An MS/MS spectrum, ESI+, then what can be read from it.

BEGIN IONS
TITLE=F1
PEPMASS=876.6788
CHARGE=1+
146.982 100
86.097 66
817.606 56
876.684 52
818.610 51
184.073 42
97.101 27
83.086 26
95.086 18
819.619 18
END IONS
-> Fragment formulas: 818.610 C46H86NNaO7P+, 817.606 C47H87NaO7P+, 146.982 C2H5NaO4P+, 86.097 C5H12N+. Likely formula C50H96NO7P ([M+Na]+, ion C50H96NNaO7P+). Class: Glycerophospholipids. tR 8.0 min.

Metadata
MS platform: Q Exactive
Sample: run type: blank
Title: hair follicles propimycin detection
